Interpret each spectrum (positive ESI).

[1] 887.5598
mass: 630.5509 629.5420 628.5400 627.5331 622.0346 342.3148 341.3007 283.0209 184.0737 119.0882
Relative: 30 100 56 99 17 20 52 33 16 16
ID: Ion C47H84O13P+, likely [M+H]+ of C47H83O13P; structure open. Likely class: Glycerophospholipids. Retention time: 10.1 min.
Peak assignments: m/z 627.5331 C41H71O4+ | m/z 628.5400 C41H72O4+•

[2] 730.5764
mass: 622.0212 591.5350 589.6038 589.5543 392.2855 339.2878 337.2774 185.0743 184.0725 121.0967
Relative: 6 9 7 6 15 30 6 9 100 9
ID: Tentative composition C41H81NO7P+. Likely class: Glycerophospholipids. Retention time: 10.0 min.
Peak assignments: m/z 339.2878 C21H39O3+ | m/z 589.5543 C39H73O3+ | m/z 591.5350 C38H71O4+

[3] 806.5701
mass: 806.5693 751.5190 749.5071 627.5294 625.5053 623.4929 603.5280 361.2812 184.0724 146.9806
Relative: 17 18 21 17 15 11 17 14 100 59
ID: Ion C46H81NO8P+, likely [M+H]+ of C46H80NO8P; structure open. Likely class: Glycerophospholipids. Retention time: 10.7 min.
Peak assignments: m/z 749.5071 C43H74O8P+ loss of C3H7N | m/z 751.5190 C42H74NO8P+• | m/z 806.5693 C46H81NO8P+ precursor

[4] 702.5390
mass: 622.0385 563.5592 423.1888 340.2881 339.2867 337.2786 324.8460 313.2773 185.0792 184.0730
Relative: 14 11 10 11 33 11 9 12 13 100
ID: Tentative composition C39H77NO7P+. Retention time: 9.9 min.
Peak assignments: m/z 313.2773 C22H35N+• | m/z 339.2867 C21H39O3+

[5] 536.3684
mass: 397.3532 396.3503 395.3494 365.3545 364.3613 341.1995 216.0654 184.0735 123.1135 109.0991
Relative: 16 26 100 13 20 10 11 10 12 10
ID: Tentative composition C27H55NO7P+. Retention time: 10.2 min.
Peak assignments: m/z 395.3494 C25H47O3+

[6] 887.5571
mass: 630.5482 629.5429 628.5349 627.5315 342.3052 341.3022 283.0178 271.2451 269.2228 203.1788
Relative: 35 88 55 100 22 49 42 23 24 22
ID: Tentative composition C47H84O13P+. Retention time: 10.0 min.
Peak assignments: m/z 203.1788 C15H23+ | m/z 341.3022 C21H41O3+ | m/z 627.5315 C41H71O4+

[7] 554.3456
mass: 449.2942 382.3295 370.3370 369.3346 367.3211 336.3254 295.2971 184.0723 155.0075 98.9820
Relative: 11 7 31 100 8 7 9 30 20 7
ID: Likely the lipid LPS 20:0 (C26H52NO9P, [M+H]+). Retention time: 10.0 min.
Peak assignments: m/z 295.2971 C20H39O+ | m/z 336.3254 C22H42NO+ | m/z 367.3211 C23H43O3+ | m/z 369.3346 C23H45O3+ | m/z 382.3295 C23H44NO3+

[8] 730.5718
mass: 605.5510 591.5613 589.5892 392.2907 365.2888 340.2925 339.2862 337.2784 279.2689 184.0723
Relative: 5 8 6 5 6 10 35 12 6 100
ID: Tentative composition C41H81NO7P+. Likely class: Glycerophospholipids. Retention time: 10.0 min.
Peak assignments: m/z 279.2689 C19H35O+ | m/z 337.2784 C24H35N+• | m/z 339.2862 C21H39O3+ | m/z 392.2907 C20H43NO4P+ | m/z 589.5892 C40H77O2+ | m/z 605.5510 C39H73O4+

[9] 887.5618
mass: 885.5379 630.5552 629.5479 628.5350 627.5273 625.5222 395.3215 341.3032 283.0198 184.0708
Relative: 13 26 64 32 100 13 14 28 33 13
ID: Ion C47H84O13P+, likely [M+H]+ of C47H83O13P; structure open. Likely class: Glycerophospholipids. Retention time: 9.9 min.
Peak assignments: m/z 283.0198 C8H12O9P+ | m/z 341.3032 C21H41O3+ | m/z 625.5222 C41H69O4+ | m/z 629.5479 C41H73O4+ | m/z 630.5552 C41H74O4+•

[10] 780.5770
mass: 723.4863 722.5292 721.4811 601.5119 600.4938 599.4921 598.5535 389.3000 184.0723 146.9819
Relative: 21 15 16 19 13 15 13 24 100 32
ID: Not annotated. Retention time: 10.4 min.

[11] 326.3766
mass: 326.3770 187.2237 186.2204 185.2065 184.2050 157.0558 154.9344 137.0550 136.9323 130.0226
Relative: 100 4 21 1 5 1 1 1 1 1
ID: [M]+ of C22H48N; a weak lead is Didecyl-dimethylammonium, CCCCCCCCCC[N+](C)(C)CCCCCCCCCC or something close to it. Likely class: Organonitrogen compounds. Retention time: 10.2 min.
Peak assignments: m/z 184.2050 C12H26N+ | m/z 186.2204 C12H28N+ | m/z 326.3770 C22H48N+ precursor
Chance of each structure for C22H48N [M]+: Didecyl-dimethylammonium, CCCCCCCCCC[N+](C)(C)CCCCCCCCCC, p=0.58 | not listed, p=0.42

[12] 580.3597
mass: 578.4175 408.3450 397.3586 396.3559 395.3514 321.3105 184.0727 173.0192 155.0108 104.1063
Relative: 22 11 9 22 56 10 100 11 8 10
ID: Likely the lipid LPS 22:1 (C28H54NO9P, [M+H]+). Retention time: 10.3 min.
Peak assignments: m/z 104.1063 C5H14NO+ | m/z 155.0108 C3H8O5P+ | m/z 173.0192 C3H10O6P+ | m/z 395.3514 C25H47O3+ | m/z 408.3450 C25H46NO3+

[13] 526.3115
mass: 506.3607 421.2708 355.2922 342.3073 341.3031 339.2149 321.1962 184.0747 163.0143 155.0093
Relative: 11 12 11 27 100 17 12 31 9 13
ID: Likely the lipid LPS 18:0 (C24H48NO9P, [M+H]+). Retention time: 10.2 min.
Peak assignments: m/z 155.0093 C3H8O5P+ | m/z 163.0143 C5H8O4P+ | m/z 341.3031 C21H41O3+ | m/z 421.2708 C21H42O6P+

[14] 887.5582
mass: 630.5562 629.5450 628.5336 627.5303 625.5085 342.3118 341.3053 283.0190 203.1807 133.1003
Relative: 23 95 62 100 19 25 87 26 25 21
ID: Ion C47H84O13P+, likely [M+H]+ of C47H83O13P; structure open. Retention time: 9.9 min.
Peak assignments: m/z 133.1003 C10H13+ | m/z 283.0190 C8H12O9P+ | m/z 341.3053 C21H41O3+ | m/z 627.5303 C41H71O4+ | m/z 630.5562 C41H74O4+•

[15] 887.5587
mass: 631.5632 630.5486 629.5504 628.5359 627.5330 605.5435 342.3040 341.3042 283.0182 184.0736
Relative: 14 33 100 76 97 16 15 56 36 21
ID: A weak lead: PI 38:4, C47H83O13P, [M+H]+. Retention time: 10.7 min.
Peak assignments: m/z 341.3042 C21H41O3+ | m/z 627.5330 C41H71O4+ | m/z 629.5504 C41H73O4+ | m/z 631.5632 C41H75O4+

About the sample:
Organism: Mus musculus
Instrument: maXis
Preparation in this study: Aqueous and organic extraction fractions; LC-MS on a Bruker maXis QTOF.
Extract: aqueous
Data set: Mouse dataset
Accession: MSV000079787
